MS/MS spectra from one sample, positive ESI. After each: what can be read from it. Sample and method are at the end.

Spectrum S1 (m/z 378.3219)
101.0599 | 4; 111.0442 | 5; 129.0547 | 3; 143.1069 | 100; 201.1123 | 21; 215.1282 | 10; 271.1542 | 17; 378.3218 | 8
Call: Ranked ion formulas (unconfirmed): C20H44NO5+ (score 0.76, explains 70%). Under C20H44NO5+: main product ions: 201.1123 C10H17O4+, 143.1069 C8H15O2+, 111.0442 C6H7O2+. It comes off at 8.3 min.

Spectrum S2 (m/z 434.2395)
89.0600 | 10 <C4H9O2+>; 99.0442 | 29 <C5H7O2+>; 101.0599 | 7 <C5H9O2+>; 111.0443 | 22 <C6H7O2+>; 129.0549 | 9 <C6H9O3+>; 133.0861 | 14 <C6H13O3+>; 145.0498 | 45 <C6H9O4+>; 165.0553 | 6 <C9H9O3+>; 171.1021 | 12 <C9H15O3+>; 181.0865 | 6 <C10H13O3+>; 183.1023 | 8 <C10H15O3+>; 199.0968 | 100 <C10H15O4+>; 201.1122 | 24 <C10H17O4+>; 217.1074 | 30 <C10H17O5+>; 309.1333 | 8; 311.1487 | 17; 325.1287 | 37; 327.1443 | 12; 345.1551 | 22 <C16H25O8+>; 371.2079 | 13 <C19H31O7+>; 399.2029 | 37 <C20H31O8+>; 417.2143 | 16
Call: Best ion formula, uncertain: C20H36NO9+. This ion alone may not settle the call. (p = 0.66). It comes off at 8.3 min.

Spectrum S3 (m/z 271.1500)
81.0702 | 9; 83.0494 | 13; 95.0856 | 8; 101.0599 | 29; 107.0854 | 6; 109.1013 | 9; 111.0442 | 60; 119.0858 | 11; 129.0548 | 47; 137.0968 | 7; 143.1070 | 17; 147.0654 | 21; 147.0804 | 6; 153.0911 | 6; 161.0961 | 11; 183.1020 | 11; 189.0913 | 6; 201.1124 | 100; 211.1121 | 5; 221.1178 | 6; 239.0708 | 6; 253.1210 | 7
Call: Low-mass fragments fit 147.0654 C6H11O4+, 143.1070 C8H15O2+, 137.0968 C9H13O+, 119.0858 C9H11+, 109.1013 C8H13+, 107.0854 C8H11+, 101.0599 C5H9O2+, 95.0856 C7H11+, 81.0702 C6H9+. It comes off at 8.4 min.

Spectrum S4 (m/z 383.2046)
81.0703 | 2 <C6H9+>; 93.0701 | 2 <C7H9+>; 95.0857 | 2 <C7H11+>; 101.0602 | 2 <C5H9O2+>; 105.0701 | 2 <C8H9+>; 107.0858 | 2 <C8H11+>; 119.0859 | 2 <C9H11+>; 121.1012 | 2 <C9H13+>; 123.0809 | 1 <C8H11O+>; 133.1017 | 1 <C10H13+>; 135.0810 | 1 <C9H11O+>; 143.1069 | 22 <C8H15O2+>; 145.1021 | 1 <C11H13+>; 147.1173 | 1 <C11H15+>; 159.1174 | 1 <C12H15+>; 171.1178 | 1 <C13H15+>; 175.1126 | 1 <C12H15O+>; 185.1158 | 1 <C8H18NaO3+>; 189.1277 | 2 <C13H17O+>; 241.1042 | 3 <C10H18NaO5+>; 300.9963 | 3; 383.2064 | 100 <C18H32NaO7+ precursor>
Call: Likely formula C18H32O7 ([M+Na]+, ion C18H32NaO7+). This ion alone may not settle the call. (p = 0.70). It comes off at 8.4 min.

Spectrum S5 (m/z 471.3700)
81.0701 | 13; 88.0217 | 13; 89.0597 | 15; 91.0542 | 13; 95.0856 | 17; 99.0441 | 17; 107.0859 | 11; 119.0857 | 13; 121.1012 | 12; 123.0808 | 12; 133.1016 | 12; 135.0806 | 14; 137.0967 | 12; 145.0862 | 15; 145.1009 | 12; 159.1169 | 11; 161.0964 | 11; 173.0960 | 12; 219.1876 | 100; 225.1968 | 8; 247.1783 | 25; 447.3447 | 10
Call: Low-mass fragments fit 159.1169 C12H15+, 145.1009 C11H13+, 145.0862 C7H13O3+, 137.0967 C9H13O+, 135.0806 C9H11O+, 133.1016 C10H13+, 123.0808 C8H11O+, 121.1012 C9H13+, 119.0857 C9H11+, 107.0859 C8H11+, 99.0441 C5H7O2+, 95.0856 C7H11+, 91.0542 C7H7+, 89.0597 C4H9O2+, 81.0701 C6H9+. It comes off at 8.5 min.

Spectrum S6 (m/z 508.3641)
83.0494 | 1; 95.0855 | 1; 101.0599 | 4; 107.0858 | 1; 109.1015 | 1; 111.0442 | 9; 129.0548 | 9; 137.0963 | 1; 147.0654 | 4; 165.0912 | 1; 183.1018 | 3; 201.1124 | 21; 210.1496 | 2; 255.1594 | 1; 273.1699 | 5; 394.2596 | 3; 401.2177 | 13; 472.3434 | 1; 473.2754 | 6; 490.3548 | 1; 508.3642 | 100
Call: Low-mass fragments fit 147.0654 C6H11O4+, 129.0548 C6H9O3+, 111.0442 C6H7O2+, 101.0599 C5H9O2+, 83.0494 C5H7O+. It comes off at 8.6 min.

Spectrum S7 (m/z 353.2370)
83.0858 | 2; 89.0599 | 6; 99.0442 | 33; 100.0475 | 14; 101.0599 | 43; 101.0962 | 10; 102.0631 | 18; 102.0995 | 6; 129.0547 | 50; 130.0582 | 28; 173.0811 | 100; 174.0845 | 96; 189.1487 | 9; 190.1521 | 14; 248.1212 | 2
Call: Likely formula C16H30O7 ([M+NH4]+, ion C16H34NO7+). The selected precursor is its M+1 isotope peak. (p = 0.79). It comes off at 8.7 min.

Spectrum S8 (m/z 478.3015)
81.0702 | 23 <C6H9+>; 83.0495 | 14 <C5H7O+>; 88.0216 | 37; 93.0699 | 23 <C7H9+>; 95.0858 | 25 <C7H11+>; 97.0650 | 29 <C6H9O+>; 101.0600 | 14 <C5H9O2+>; 107.0858 | 13 <C8H11+>; 109.0653 | 25 <C7H9O+>; 111.0443 | 27 <C6H7O2+>; 112.1123 | 14; 115.0753 | 51 <C6H11O2+>; 119.0856 | 23 <C9H11+>; 121.1016 | 24 <C9H13+>; 133.1016 | 24 <C10H13+>; 135.0809 | 23 <C9H11O+>; 201.1129 | 23 <C10H17O4+>; 215.1288 | 36 <C11H19O4+>; 348.1153 | 50; 404.1760 | 86; 440.1540 | 100; 442.1512 | 87
Call: Likely formula C23H40O9 ([M+NH4]+, ion C23H44NO9+). A better scan would help confirm this. (p = 0.92). It comes off at 8.8 min.

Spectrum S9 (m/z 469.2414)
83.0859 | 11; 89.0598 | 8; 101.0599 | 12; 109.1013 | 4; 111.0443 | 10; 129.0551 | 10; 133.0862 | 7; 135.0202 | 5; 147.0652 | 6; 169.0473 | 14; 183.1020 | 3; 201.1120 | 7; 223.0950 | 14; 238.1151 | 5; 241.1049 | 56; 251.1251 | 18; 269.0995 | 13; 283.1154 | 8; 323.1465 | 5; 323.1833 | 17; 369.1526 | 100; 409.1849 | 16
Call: Mass differences fit C6H10O4 to 323.1833. Low-mass fragments fit 147.0652 C6H11O4+, 133.0862 C6H13O3+, 129.0551 C6H9O3+, 111.0443 C6H7O2+, 101.0599 C5H9O2+, 89.0598 C4H9O2+, 83.0859 C6H11+. Ranked ion formulas (unconfirmed): C22H38NaO9+ (score 0.31, explains 97%). It comes off at 8.8 min.

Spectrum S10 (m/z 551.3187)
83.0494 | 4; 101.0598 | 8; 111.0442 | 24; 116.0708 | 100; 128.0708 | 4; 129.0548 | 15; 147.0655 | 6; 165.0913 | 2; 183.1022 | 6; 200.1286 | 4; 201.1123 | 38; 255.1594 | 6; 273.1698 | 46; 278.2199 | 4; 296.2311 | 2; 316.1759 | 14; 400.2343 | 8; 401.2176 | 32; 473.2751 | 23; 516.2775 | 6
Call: Ranked ion formulas (unconfirmed): C25H47N2O11+ (score 0.68, explains 95%). Under C25H47N2O11+: assigned ions: 473.2751 C24H41O9+, 401.2176 C20H33O8+, 400.2343 C20H34NO7+, 316.1759 C15H26NO6+, 273.1698 C14H25O5+, 255.1594 C14H23O4+, 201.1123 C10H17O4+, 183.1022 C10H15O3+, 147.0655 C6H11O4+, 129.0548 C6H9O3+, 128.0708 C6H10NO2+, 116.0708 C5H10NO2+, 111.0442 C6H7O2+, 101.0598 C5H9O2+. It comes off at 8.9 min.

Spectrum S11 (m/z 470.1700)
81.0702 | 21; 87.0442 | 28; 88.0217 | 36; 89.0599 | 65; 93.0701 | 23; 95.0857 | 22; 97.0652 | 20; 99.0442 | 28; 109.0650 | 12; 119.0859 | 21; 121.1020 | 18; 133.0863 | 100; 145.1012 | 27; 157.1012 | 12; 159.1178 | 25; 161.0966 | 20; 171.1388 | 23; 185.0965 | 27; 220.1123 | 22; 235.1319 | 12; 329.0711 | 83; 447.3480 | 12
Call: Low-mass fragments fit 171.1388 C10H19O2+, 157.1012 C12H13+, 145.1012 C11H13+, 133.0863 C6H13O3+, 119.0859 C9H11+, 109.0650 C7H9O+, 99.0442 C5H7O2+, 97.0652 C6H9O+, 95.0857 C7H11+, 93.0701 C7H9+, 89.0599 C4H9O2+, 87.0442 C4H7O2+, 81.0702 C6H9+. Possible markers: 133.0863 (polyethylene glycol unit), 89.0599 (polyethylene glycol unit). It comes off at 9.0 min.

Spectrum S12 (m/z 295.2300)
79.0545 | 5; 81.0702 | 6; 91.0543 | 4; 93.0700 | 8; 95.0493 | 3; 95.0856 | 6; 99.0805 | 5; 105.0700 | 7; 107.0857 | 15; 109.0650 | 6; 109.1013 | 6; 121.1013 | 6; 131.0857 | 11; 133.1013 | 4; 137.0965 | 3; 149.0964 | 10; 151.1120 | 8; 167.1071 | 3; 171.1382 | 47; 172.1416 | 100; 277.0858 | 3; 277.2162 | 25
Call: Low-mass fragments fit 95.0856 C7H11+, 93.0700 C7H9+, 81.0702 C6H9+, 79.0545 C6H7+. It comes off at 9.0 min.

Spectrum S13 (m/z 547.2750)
81.0702 | 4; 83.0493 | 4 <C5H7O+>; 88.0217 | 3; 101.0599 | 8 <C5H9O2+>; 107.0857 | 4 <C8H11+>; 111.0443 | 23 <C6H7O2+>; 119.0857 | 2; 129.0547 | 16 <C6H9O3+>; 147.0656 | 6 <C6H11O4+>; 183.1016 | 5 <C10H15O3+>; 201.1124 | 100 <C10H17O4+>; 273.1703 | 3; 369.1952 | 11; 401.2178 | 30 <C20H33O8+>; 509.2708 | 4; 529.2645 | 6 <C26H41O11+>
Call: Likely formula C26H42O12 ([M+H]+, ion C26H43O12+). Likely class: Carboxylic acids and derivatives. (p = 0.81). It comes off at 9.1 min.
Candidates for C26H42O12 [M+H]+, with the chance of each: O=C(O)CCCCC(=O)OCCCCOC(=O)CCCCC(=O)OCCCCOC(=O)CCCCC(=O)O (in silico) 16%; other 84%

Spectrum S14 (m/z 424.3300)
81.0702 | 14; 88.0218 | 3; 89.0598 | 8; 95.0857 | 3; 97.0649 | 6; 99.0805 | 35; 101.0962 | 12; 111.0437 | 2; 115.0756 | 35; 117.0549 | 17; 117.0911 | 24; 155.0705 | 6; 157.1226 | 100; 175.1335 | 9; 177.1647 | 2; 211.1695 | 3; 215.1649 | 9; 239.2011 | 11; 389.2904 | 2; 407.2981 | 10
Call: Low-mass fragments fit 157.1226 C9H17O2+, 155.0705 C8H11O3+, 117.0911 C6H13O2+, 117.0549 C5H9O3+, 115.0756 C6H11O2+, 101.0962 C6H13O+, 99.0805 C6H11O+, 97.0649 C6H9O+, 89.0598 C4H9O2+, 81.0702 C6H9+. It comes off at 9.3 min.

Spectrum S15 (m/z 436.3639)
75.0444 | 5 <C3H7O2+>; 83.0494 | 11 <C5H7O+>; 87.0442 | 5 <C4H7O2+>; 88.0215 | 2; 88.0759 | 6 <C4H10NO+>; 95.0857 | 2 <C7H11+>; 101.0599 | 7 <C5H9O2+>; 102.0915 | 11 <C5H12NO+>; 115.0756 | 4 <C6H11O2+>; 117.0548 | 4 <C5H9O3+>; 118.0863 | 2 <C5H12NO2+>; 119.0856 | 2 <C9H11+>; 120.1021 | 8 <C5H14NO2+>; 132.1022 | 3 <C6H14NO2+>; 162.1126 | 3 <C7H16NO3+>; 183.1019 | 2 <C10H15O3+>; 201.1122 | 4 <C10H17O4+>; 300.2896 | 4 <C18H38NO2+>; 318.3004 | 8 <C18H40NO3+>; 330.2992 | 4; 362.3274 | 6 <C20H44NO4+>; 436.3631 | 100 <C23H50NO6+ precursor>
Call: Best ion formula, uncertain: C23H50NO6+. This ion alone may not settle the call. (p = 0.86). It comes off at 9.5 min.

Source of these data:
Source given for the study: environmental samples
Instrument: Q Exactive
Preparation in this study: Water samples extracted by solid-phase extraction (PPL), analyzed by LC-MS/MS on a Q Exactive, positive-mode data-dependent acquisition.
Extract: solid-phase extraction (PPL)
Setting: coral reef, Moorea
Material: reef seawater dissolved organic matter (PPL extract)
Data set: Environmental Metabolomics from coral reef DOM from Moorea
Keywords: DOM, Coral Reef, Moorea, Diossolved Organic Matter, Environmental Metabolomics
